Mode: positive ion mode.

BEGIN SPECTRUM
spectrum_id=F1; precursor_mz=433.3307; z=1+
(57.0708, 73) = C4H9+;
(69.0705, 6) = C5H9+;
(71.0863, 100) = C5H11+;
(85.1018, 81) = C6H13+;
(149.0232, 100) = C8H5O3+;
(161.1327, 18) = C12H17+;
(167.0337, 5) = C8H7O4+;
(271.2058, 5) = C19H27O+;
(289.2152, 24);
(433.3308, 10) = C27H45O4+ precursor
END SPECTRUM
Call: C27H45O4+; most likely C27H44O4 as [M+H]+. No structure assigned. Retention 39.6 min.
Chance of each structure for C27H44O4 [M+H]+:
  CC(C)CCCCCCCOC(=O)c1ccccc1C(=O)OCCCCCCC(C)C (14%)
  2-O-decyl 1-O-nonyl benzene-1,2-dicarboxylate, CCCCCCCCCCOC(=O)c1ccccc1C(=O)OCCCCCCCCC (9%)
  something else (77%)

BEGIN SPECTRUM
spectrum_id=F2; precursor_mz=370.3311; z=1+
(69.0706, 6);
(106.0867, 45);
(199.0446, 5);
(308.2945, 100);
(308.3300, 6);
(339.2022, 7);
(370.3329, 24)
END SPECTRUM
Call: Composition C22H44NO3+; not identified further. Retention 40.3 min.

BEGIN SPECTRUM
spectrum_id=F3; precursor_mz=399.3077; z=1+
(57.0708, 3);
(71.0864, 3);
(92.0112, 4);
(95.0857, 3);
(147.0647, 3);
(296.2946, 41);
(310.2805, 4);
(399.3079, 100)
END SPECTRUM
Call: Composition C21H44NaO5+; not identified further. Another ion of the same compound would help confirm this. Retention 39.4 min.

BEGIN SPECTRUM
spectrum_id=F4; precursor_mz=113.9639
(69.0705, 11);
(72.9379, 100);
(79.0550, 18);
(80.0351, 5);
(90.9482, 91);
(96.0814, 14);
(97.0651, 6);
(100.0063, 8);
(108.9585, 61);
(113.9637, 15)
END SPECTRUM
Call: Reads as iron adduct ion (FeC2H4NO+). Retention 39.5 min.

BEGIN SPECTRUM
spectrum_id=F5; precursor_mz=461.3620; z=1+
(53.0032, 3);
(57.0708, 100) = C4H9+;
(71.0863, 92) = C5H11+;
(85.1018, 96) = C6H13+;
(99.1173, 9) = C7H15+;
(141.1635, 3);
(149.0233, 99) = C8H5O3+;
(167.0339, 4)
END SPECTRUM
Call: [M+H]+ of C29H48O4; a weak lead is CC(C)CCCCCCCCOC(=O)c1ccccc1C(=O)OCCCCCCCC(C)C or something close to it. Retention 39.9 min.
Chance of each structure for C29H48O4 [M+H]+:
  CC(C)CCCCCCCCOC(=O)c1ccccc1C(=O)OCCCCCCCC(C)C (16%)
  1-O-decyl 2-O-undecyl benzene-1,2-dicarboxylate, CCCCCCCCCCCOC(=O)c1ccccc1C(=O)OCCCCCCCCCC (8%)
  CC(C)CCCCCCCCCCOC(=O)c1ccccc1C(=O)OCCCCCC(C)C (5%)
  1-O-decyl 2-O-(9-methyldecyl) benzene-1,2-dicarboxylate, CCCCCCCCCCOC(=O)c1ccccc1C(=O)OCCCCCCCCC(C)C (4%)
  2-O-(8-methylnonyl) 1-O-undecyl benzene-1,2-dicarboxylate, CCCCCCCCCCCOC(=O)c1ccccc1C(=O)OCCCCCCCC(C)C (3%)
  something else (64%)

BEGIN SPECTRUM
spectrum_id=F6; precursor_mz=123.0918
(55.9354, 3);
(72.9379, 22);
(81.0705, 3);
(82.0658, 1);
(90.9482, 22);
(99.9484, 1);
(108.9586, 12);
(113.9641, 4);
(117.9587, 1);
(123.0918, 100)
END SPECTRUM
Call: Likely inorganic or metal-containing ion. A better scan would help confirm this. Retention 39.2 min.

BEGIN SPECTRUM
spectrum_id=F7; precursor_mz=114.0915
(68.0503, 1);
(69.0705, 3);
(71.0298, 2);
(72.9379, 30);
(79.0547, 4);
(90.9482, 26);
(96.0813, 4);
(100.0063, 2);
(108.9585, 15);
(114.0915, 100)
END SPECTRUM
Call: Tentative composition C6H12NO+. Retention 39.2 min.

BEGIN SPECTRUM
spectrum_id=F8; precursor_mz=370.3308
(69.0707, 4) = C5H9+;
(70.0659, 13) = C4H8N+;
(88.0763, 51) = C4H10NO+;
(106.0866, 100) = C4H12NO2+;
(124.0835, 3);
(162.1609, 4);
(177.9984, 3);
(309.2794, 11) = C20H37O2+ (C2H7NO lost);
(325.3289, 24);
(370.3307, 28) = C22H44NO3+ precursor
END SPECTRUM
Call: Likely the lipid FA 18:1 amide of diethanolamine (C22H43NO3, [M+H]+). Retention 39.6 min.

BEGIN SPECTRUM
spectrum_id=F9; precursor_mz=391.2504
(57.0708, 25) = C4H9+;
(71.0863, 24) = C5H11+;
(85.0654, 10) = C5H9O+;
(85.1018, 4);
(88.9699, 11) = C2HO2S+;
(130.9799, 15) = C4H3O3S+;
(148.9904, 67) = C4H5O4S+;
(149.0233, 100);
(167.0008, 39) = C4H7O5S+;
(167.0338, 7)
END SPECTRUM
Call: Tentative composition C20H39O5S+. Another ion of the same compound would help confirm this. Retention 40.4 min.

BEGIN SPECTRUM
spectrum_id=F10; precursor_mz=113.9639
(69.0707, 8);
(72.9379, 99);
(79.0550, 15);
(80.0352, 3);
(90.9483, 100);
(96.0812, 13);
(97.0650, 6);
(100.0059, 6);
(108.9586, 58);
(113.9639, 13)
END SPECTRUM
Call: Reads as iron adduct ion (FeC2H4NO+). Retention 39.9 min.

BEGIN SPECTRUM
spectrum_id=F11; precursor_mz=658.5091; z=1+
(57.0708, 38) = C4H9+;
(71.0863, 24) = C5H11+;
(85.1018, 21) = C6H13+;
(89.0603, 100) = C4H9O2+;
(92.0124, 7);
(133.0859, 40) = C6H13O3+;
(177.1127, 10) = C8H17O4+;
(271.2637, 8) = C17H35O2+;
(641.4814, 35);
(658.5095, 49) = C33H72NO11+ precursor
END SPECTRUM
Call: C33H72NO11+; most likely C33H68O11 as [M+NH4]+. No structure assigned. A better scan would help confirm this. Retention 40.1 min.
Chance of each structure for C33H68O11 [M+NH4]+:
  C13-Alcohol-10-ethoxylate, CCCCCCCCCCCCCOCCOCCOCCOCCOCCOCCOCCOCCOCCOCCO (47%)
  CC(C)CCCCCCCCCCOCCOCCOCCOCCOCCOCCOCCOCCOCCOCCO (5%)
  something else (48%)

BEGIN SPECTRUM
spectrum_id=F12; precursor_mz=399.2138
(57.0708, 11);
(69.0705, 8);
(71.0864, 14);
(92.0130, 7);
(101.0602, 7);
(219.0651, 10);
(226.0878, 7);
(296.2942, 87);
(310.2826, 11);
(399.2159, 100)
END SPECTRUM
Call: Small ions: 101.0602 C5H9O2+, 69.0705 C5H9+. No formula scored well. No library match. Retention 39.4 min.

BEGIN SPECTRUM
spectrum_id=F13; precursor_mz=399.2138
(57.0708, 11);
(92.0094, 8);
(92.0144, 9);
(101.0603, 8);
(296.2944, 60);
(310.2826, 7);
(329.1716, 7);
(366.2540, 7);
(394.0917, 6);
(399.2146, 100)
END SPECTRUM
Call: Small ions: 101.0603 C5H9O2+. No formula scored well. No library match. Retention 39.7 min.

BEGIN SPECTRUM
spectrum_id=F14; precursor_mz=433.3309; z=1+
(57.0708, 63) = C4H9+;
(71.0864, 100) = C5H11+;
(85.1019, 68) = C6H13+;
(127.1484, 4);
(149.0234, 94) = C8H5O3+;
(167.0341, 5) = C8H7O4+;
(415.3253, 3)
END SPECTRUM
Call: C27H45O4+; most likely C27H44O4 as [M+H]+. No structure assigned. Retention 40.4 min.
Chance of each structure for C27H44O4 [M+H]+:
  CC(C)CCCCCCCOC(=O)c1ccccc1C(=O)OCCCCCCC(C)C (14%)
  2-O-decyl 1-O-nonyl benzene-1,2-dicarboxylate, CCCCCCCCCCOC(=O)c1ccccc1C(=O)OCCCCCCCCC (9%)
  something else (77%)

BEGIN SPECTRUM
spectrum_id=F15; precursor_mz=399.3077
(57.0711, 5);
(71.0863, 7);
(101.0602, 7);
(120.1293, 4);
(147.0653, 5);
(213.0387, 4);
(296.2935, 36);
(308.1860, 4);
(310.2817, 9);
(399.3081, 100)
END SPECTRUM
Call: Composition C21H44NaO5+; not identified further. Another ion of the same compound would help confirm this. Retention 39.6 min.

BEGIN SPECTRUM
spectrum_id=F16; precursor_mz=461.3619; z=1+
(53.0032, 3);
(57.0708, 100) = C4H9+;
(71.0863, 87) = C5H11+;
(85.1018, 89) = C6H13+;
(99.1172, 7) = C7H15+;
(149.0233, 90) = C8H5O3+;
(167.0337, 3)
END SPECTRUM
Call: [M+H]+ of C29H48O4; a weak lead is CC(C)CCCCCCCCOC(=O)c1ccccc1C(=O)OCCCCCCCC(C)C or something close to it. Retention 39.7 min.
Chance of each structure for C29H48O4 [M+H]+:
  CC(C)CCCCCCCCOC(=O)c1ccccc1C(=O)OCCCCCCCC(C)C (16%)
  1-O-decyl 2-O-undecyl benzene-1,2-dicarboxylate, CCCCCCCCCCCOC(=O)c1ccccc1C(=O)OCCCCCCCCCC (8%)
  CC(C)CCCCCCCCCCOC(=O)c1ccccc1C(=O)OCCCCCC(C)C (5%)
  1-O-decyl 2-O-(9-methyldecyl) benzene-1,2-dicarboxylate, CCCCCCCCCCOC(=O)c1ccccc1C(=O)OCCCCCCCCC(C)C (4%)
  2-O-(8-methylnonyl) 1-O-undecyl benzene-1,2-dicarboxylate, CCCCCCCCCCCOC(=O)c1ccccc1C(=O)OCCCCCCCC(C)C (3%)
  something else (64%)

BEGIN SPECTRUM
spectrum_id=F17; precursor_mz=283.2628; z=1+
(55.0552, 29) = C4H7+;
(57.0708, 34) = C4H9+;
(67.0550, 22) = C5H7+;
(69.0707, 50) = C5H9+;
(71.0863, 21) = C5H11+;
(81.0705, 40) = C6H9+;
(83.0862, 32) = C6H11+;
(95.0861, 48) = C7H11+;
(109.1014, 39) = C8H13+;
(283.2630, 100) = C18H35O2+ precursor
END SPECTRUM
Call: C18H35O2+; most likely C18H34O2 as [M+H]+. No structure assigned. Retention 39.9 min.

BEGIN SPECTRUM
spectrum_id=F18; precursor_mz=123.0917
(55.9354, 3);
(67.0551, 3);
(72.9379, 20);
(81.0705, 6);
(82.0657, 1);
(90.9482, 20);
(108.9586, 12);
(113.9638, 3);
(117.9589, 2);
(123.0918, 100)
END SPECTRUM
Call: Likely inorganic or metal-containing ion. A better scan would help confirm this. Retention 39.6 min.

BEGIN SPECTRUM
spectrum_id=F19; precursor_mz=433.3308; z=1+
(53.0030, 4);
(57.0708, 51) = C4H9+;
(71.0863, 88) = C5H11+;
(85.1018, 72) = C6H13+;
(149.0233, 100) = C8H5O3+;
(167.0336, 5) = C8H7O4+;
(258.0742, 4);
(353.3017, 4)
END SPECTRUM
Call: C27H45O4+; most likely C27H44O4 as [M+H]+. No structure assigned. Retention 40.2 min.
Chance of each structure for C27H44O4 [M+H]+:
  CC(C)CCCCCCCOC(=O)c1ccccc1C(=O)OCCCCCCC(C)C (14%)
  2-O-decyl 1-O-nonyl benzene-1,2-dicarboxylate, CCCCCCCCCCOC(=O)c1ccccc1C(=O)OCCCCCCCCC (9%)
  something else (77%)

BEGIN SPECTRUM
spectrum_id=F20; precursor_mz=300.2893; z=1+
(57.0708, 16) = C4H9+;
(62.0609, 100) = C2H8NO+;
(71.0862, 15) = C5H11+;
(81.0706, 4) = C6H9+;
(85.1017, 9) = C6H13+;
(95.0861, 6) = C7H11+;
(109.1014, 5) = C8H13+;
(282.2790, 7);
(283.2641, 14) = C18H35O2+ (NH3 lost);
(300.2892, 34) = C18H38NO2+ precursor
END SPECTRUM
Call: [M+H]+ of C18H37NO2; probably Palmitoylethanolamide, CCCCCCCCCCCCCCCC(=O)NCCO or a near isomer. Retention 39.5 min.
Chance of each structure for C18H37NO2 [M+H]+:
  Palmitoylethanolamide, CCCCCCCCCCCCCCCC(=O)NCCO (87%)
  something else (13%)

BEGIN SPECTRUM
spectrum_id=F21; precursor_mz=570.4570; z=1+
(57.0708, 32) = C4H9+;
(71.0863, 30) = C5H11+;
(73.0657, 7) = C4H9O+;
(85.1017, 19) = C6H13+;
(87.0445, 6) = C4H7O2+;
(89.0603, 100) = C4H9O2+;
(133.0861, 36) = C6H13O3+;
(177.1122, 7) = C8H17O4+;
(553.4316, 19) = C29H61O9+ (NH3 lost);
(570.4574, 25) = C29H64NO9+ precursor
END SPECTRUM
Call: [M+NH4]+ of C29H60O9; a weak lead is CCCCCCCCCCCCCOCCOCCOCCOCCOCCOCCOCCOCCO or something close to it. Retention 40.4 min.
Chance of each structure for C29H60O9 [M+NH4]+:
  CCCCCCCCCCCCCOCCOCCOCCOCCOCCOCCOCCOCCO (41%)
  CC(C)CCCCCCCCCCOCCOCCOCCOCCOCCOCCOCCOCCO (10%)
  something else (49%)

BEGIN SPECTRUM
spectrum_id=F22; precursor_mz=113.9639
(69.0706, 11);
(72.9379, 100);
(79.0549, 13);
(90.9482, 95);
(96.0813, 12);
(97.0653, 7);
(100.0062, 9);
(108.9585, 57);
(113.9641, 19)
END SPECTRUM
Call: Reads as iron adduct ion (FeC2H4NO+). Retention 40.1 min.

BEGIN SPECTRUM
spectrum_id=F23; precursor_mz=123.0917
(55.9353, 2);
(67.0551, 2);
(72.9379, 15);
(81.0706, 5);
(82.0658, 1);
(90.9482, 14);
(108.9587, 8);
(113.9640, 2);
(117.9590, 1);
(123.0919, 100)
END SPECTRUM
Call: Tentative composition C7H11N2+. This spectrum alone may not be enough to confirm it. Retention 40.4 min.

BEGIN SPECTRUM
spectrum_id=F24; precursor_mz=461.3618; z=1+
(53.0032, 3);
(57.0708, 100) = C4H9+;
(71.0863, 86) = C5H11+;
(85.1018, 87) = C6H13+;
(99.1172, 9) = C7H15+;
(141.1637, 4);
(149.0232, 96) = C8H5O3+;
(167.0341, 4)
END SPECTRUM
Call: [M+H]+ of C29H48O4; a weak lead is CC(C)CCCCCCCCOC(=O)c1ccccc1C(=O)OCCCCCCCC(C)C or something close to it. Retention 39.3 min.
Chance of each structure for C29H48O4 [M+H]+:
  CC(C)CCCCCCCCOC(=O)c1ccccc1C(=O)OCCCCCCCC(C)C (16%)
  1-O-decyl 2-O-undecyl benzene-1,2-dicarboxylate, CCCCCCCCCCCOC(=O)c1ccccc1C(=O)OCCCCCCCCCC (8%)
  CC(C)CCCCCCCCCCOC(=O)c1ccccc1C(=O)OCCCCCC(C)C (5%)
  1-O-decyl 2-O-(9-methyldecyl) benzene-1,2-dicarboxylate, CCCCCCCCCCOC(=O)c1ccccc1C(=O)OCCCCCCCCC(C)C (4%)
  2-O-(8-methylnonyl) 1-O-undecyl benzene-1,2-dicarboxylate, CCCCCCCCCCCOC(=O)c1ccccc1C(=O)OCCCCCCCC(C)C (3%)
  something else (64%)

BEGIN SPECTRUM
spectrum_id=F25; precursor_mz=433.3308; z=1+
(53.0031, 5) = C3HO+;
(57.0708, 58) = C4H9+;
(71.0863, 97) = C5H11+;
(85.1018, 73) = C6H13+;
(127.1487, 3);
(141.1635, 3);
(149.0233, 100) = C8H5O3+;
(167.0337, 6) = C8H7O4+;
(353.3014, 4);
(415.3180, 5)
END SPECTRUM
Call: C27H45O4+; most likely C27H44O4 as [M+H]+. No structure assigned. Retention 40.0 min.
Chance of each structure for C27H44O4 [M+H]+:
  CC(C)CCCCCCCOC(=O)c1ccccc1C(=O)OCCCCCCC(C)C (14%)
  2-O-decyl 1-O-nonyl benzene-1,2-dicarboxylate, CCCCCCCCCCOC(=O)c1ccccc1C(=O)OCCCCCCCCC (9%)
  something else (77%)

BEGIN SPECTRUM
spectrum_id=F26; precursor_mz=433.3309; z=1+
(53.0030, 4) = C3HO+;
(57.0708, 70) = C4H9+;
(71.0863, 96) = C5H11+;
(85.1019, 62) = C6H13+;
(99.9538, 4);
(149.0232, 100) = C8H5O3+;
(159.9535, 3);
(392.0580, 4);
(399.1495, 4)
END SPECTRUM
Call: C27H45O4+; most likely C27H44O4 as [M+H]+. No structure assigned. Retention 39.4 min.
Chance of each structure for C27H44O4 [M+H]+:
  CC(C)CCCCCCCOC(=O)c1ccccc1C(=O)OCCCCCCC(C)C (14%)
  2-O-decyl 1-O-nonyl benzene-1,2-dicarboxylate, CCCCCCCCCCOC(=O)c1ccccc1C(=O)OCCCCCCCCC (9%)
  something else (77%)

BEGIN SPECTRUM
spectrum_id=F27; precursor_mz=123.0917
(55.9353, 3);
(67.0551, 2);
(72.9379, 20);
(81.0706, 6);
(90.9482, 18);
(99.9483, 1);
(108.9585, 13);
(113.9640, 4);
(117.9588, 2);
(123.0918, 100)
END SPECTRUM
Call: Likely inorganic or metal-containing ion. A better scan would help confirm this. Retention 39.8 min.

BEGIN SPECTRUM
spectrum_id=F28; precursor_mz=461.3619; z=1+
(57.0708, 100) = C4H9+;
(71.0863, 90) = C5H11+;
(85.1018, 91) = C6H13+;
(99.1173, 10) = C7H15+;
(141.1635, 4) = C10H21+;
(149.0233, 96) = C8H5O3+;
(167.0336, 3)
END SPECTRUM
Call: [M+H]+ of C29H48O4; a weak lead is CC(C)CCCCCCCCOC(=O)c1ccccc1C(=O)OCCCCCCCC(C)C or something close to it. Retention 40.1 min.
Chance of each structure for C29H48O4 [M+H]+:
  CC(C)CCCCCCCCOC(=O)c1ccccc1C(=O)OCCCCCCCC(C)C (16%)
  1-O-decyl 2-O-undecyl benzene-1,2-dicarboxylate, CCCCCCCCCCCOC(=O)c1ccccc1C(=O)OCCCCCCCCCC (8%)
  CC(C)CCCCCCCCCCOC(=O)c1ccccc1C(=O)OCCCCCC(C)C (5%)
  1-O-decyl 2-O-(9-methyldecyl) benzene-1,2-dicarboxylate, CCCCCCCCCCOC(=O)c1ccccc1C(=O)OCCCCCCCCC(C)C (4%)
  2-O-(8-methylnonyl) 1-O-undecyl benzene-1,2-dicarboxylate, CCCCCCCCCCCOC(=O)c1ccccc1C(=O)OCCCCCCCC(C)C (3%)
  something else (64%)

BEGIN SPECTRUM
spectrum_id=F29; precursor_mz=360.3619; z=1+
(58.0660, 7) = C3H8N+;
(91.0547, 6) = C7H7+;
(119.0857, 100) = C9H11+;
(196.9745, 3);
(214.9842, 4);
(240.2686, 17) = C16H34N+;
(360.3621, 58) = C25H46N+ precursor
END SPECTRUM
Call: [M]+ of C25H46N; a weak lead is (4-ethylphenyl)methyl-dimethyl-tetradecylazanium, CCCCCCCCCCCCCC[N+](C)(C)Cc1ccc(CC)cc1 or something close to it. Likely class: Benzene and substituted derivatives. Retention 40.4 min.
Chance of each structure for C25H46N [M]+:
  (4-ethylphenyl)methyl-dimethyl-tetradecylazanium, CCCCCCCCCCCCCC[N+](C)(C)Cc1ccc(CC)cc1 (61%)
  something else (39%)

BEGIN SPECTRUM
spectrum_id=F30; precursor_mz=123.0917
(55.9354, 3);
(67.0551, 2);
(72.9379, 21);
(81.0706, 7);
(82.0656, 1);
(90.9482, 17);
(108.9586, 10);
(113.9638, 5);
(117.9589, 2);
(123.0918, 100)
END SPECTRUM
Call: Likely inorganic or metal-containing ion. A better scan would help confirm this. Retention 40.0 min.

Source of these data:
MS platform: Q Exactive
Study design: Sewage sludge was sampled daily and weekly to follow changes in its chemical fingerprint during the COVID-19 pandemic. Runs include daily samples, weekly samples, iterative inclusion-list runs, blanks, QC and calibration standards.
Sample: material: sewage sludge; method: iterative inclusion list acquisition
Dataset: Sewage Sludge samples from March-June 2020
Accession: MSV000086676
